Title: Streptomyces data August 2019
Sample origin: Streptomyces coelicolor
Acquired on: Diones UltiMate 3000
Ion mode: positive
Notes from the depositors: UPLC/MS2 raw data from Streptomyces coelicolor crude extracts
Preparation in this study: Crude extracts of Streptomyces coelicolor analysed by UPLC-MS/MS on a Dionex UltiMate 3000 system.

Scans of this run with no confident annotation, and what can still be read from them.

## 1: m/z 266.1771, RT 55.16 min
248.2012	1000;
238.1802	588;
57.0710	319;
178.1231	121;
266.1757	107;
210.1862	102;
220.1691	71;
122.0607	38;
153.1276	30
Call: Best ion formula, uncertain: C15H24NO3+.
Fragment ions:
- 266.1757 = C15H24NO3+ (precursor)
- 238.1802 = C14H24NO2+
- 220.1691 = C14H22NO+
- 210.1862 = C13H24NO+
- 178.1231 = C11H16NO+
- 57.0710 = C4H9+

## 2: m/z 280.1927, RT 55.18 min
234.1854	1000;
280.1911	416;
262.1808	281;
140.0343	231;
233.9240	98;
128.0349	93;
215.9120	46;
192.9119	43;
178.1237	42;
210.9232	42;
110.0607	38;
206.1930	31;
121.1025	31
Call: Likely formula C16H25NO3 ([M+H]+, ion C16H26NO3+).
Fragment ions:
- 280.1911 = C16H26NO3+ (precursor)
- 262.1808 = C16H24NO2+
- 234.1854 = C15H24NO+
- 178.1237 = C11H16NO+
- 140.0343 = C6H6NO3+
- 128.0349 = C5H6NO3+

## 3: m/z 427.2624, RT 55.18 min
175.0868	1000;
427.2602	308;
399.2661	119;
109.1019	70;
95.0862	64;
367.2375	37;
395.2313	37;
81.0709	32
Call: Likely formula C25H34N2O4 ([M+H]+, ion C25H35N2O4+). A better scan would help confirm this.
Candidates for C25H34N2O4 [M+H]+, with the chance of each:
- CCCCCCCCCCCC1=C(O)C(=O)C=C(Nc2ccc(NC(C)=O)cc2)C1=O: 0.29
- other: 0.71
Fragment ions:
- 427.2602 = C25H35N2O4+ (precursor)
- 399.2661 = C24H35N2O3+
- 175.0868 = C10H11N2O+
- 109.1019 = C8H13+
- 95.0862 = C7H11+

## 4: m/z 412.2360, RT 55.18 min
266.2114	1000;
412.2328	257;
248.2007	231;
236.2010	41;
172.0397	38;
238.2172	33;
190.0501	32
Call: Ranked ion formulas (unconfirmed): C21H34NO7+ (score 0.70, explains 79%). Under C21H34NO7+: main product ions: 266.2114 C16H28NO2+, 248.2007 C16H26NO+, 236.2010 C15H26NO+. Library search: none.

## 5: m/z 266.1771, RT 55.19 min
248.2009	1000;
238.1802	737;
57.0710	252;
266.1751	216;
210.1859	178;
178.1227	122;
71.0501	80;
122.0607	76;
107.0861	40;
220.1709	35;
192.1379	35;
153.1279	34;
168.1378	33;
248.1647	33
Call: Best ion formula, uncertain: C15H24NO3+.
Fragment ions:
- 266.1751 = C15H24NO3+ (precursor)
- 238.1802 = C14H24NO2+
- 210.1859 = C13H24NO+
- 178.1227 = C11H16NO+
- 122.0607 = C7H8NO+
- 71.0501 = C4H7O+
- 57.0710 = C4H9+

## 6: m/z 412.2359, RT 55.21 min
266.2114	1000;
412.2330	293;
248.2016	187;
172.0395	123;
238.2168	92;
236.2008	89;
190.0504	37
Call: Ranked ion formulas (unconfirmed): C21H34NO7+ (score 0.86, explains 82%). Top candidate: [M+H]+ of C21H33NO7. Under C21H34NO7+: main product ions: 266.2114 C16H28NO2+, 248.2016 C16H26NO+, 238.2168 C15H28NO+, 236.2008 C15H26NO+, 172.0395 C10H6NO2+. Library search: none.

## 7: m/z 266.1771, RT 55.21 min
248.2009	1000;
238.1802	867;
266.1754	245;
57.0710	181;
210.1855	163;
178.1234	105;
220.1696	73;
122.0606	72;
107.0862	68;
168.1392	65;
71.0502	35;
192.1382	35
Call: The ion is C15H24NO3+.
Fragment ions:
- 266.1754 = C15H24NO3+ (precursor)
- 238.1802 = C14H24NO2+
- 220.1696 = C14H22NO+
- 210.1855 = C13H24NO+
- 178.1234 = C11H16NO+
- 168.1392 = C10H18NO+
- 122.0606 = C7H8NO+
- 107.0862 = C8H11+
- 57.0710 = C4H9+

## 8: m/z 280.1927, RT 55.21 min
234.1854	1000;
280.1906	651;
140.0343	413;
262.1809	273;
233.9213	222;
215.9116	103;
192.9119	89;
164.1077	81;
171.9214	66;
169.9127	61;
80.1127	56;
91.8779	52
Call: Likely formula C16H25NO3 ([M+H]+, ion C16H26NO3+).
Fragment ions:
- 280.1906 = C16H26NO3+ (precursor)
- 262.1809 = C16H24NO2+
- 234.1854 = C15H24NO+
- 164.1077 = C10H14NO+
- 140.0343 = C6H6NO3+
